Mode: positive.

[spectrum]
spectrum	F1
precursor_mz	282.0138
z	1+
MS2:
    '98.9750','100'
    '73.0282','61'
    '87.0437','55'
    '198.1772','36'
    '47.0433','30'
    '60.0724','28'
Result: Likely inorganic or metal-containing ion. This scan alone may not settle the call. Estimated probability 0.78. Observed at 591 s. CE 35.

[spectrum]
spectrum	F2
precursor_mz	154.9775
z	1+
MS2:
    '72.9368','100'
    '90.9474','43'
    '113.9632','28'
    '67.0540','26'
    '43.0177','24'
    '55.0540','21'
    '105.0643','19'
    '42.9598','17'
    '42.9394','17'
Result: Likely inorganic or metal-containing ion. Estimated probability 0.80. Observed at 593 s. CE 35.

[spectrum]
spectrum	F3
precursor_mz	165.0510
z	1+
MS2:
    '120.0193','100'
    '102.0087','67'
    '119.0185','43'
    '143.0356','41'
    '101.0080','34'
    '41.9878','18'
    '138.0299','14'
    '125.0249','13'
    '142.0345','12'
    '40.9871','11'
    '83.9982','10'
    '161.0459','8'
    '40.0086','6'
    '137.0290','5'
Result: Reads as magnesium adduct ion (MgC6H9N2O2+). This scan alone may not settle the call. Estimated probability 0.74. Observed at 592 s. CE 35.

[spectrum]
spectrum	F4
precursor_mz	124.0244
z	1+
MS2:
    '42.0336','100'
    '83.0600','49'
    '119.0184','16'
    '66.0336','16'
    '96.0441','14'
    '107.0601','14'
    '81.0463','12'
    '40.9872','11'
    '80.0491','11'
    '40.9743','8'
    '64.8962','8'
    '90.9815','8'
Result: Not annotated. Observed at 592 s. CE 35.

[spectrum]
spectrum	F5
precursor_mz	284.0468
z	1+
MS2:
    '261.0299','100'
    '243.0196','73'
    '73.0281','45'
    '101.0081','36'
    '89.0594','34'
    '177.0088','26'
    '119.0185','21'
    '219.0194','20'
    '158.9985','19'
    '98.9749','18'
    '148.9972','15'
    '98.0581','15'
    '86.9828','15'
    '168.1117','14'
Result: Fragments with one fitting formula: 73.0281 C3H5O2+. Observed at 593 s. CE 35.

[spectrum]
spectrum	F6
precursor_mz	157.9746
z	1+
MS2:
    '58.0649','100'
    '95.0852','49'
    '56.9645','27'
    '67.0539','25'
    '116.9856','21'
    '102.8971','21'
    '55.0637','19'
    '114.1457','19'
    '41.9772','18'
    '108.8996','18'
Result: Likely inorganic or metal-containing ion. This scan alone may not settle the call. Estimated probability 0.78. Observed at 591 s. CE 35.

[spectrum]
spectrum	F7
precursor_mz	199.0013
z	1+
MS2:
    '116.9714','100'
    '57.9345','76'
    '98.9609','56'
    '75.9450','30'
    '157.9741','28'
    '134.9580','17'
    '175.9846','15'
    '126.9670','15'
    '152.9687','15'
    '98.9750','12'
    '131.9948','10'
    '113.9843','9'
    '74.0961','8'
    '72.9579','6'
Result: Likely inorganic or metal-containing ion. Estimated probability 0.80. Observed at 594 s. CE 35.

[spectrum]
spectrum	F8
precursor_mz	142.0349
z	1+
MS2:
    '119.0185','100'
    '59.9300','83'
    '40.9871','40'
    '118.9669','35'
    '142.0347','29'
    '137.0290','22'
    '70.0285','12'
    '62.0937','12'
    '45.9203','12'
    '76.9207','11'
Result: Reads as magnesium adduct ion (MgC4H8NO3+). Estimated probability 0.55. Observed at 593 s. CE 35.

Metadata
Organism: Homo sapiens
Instrument: Thermo Orbitrap Fusion Lumos Tribrid
Sample metadata: treatment: CD19 CAR T cell therapy; method: HILIC positive; clinical group: leukemia, long-term responder to CD19 CAR T therapy; material: bone marrow serum; time: day 28 after CAR T infusion; sample source: Bone marrow serum
Dataset: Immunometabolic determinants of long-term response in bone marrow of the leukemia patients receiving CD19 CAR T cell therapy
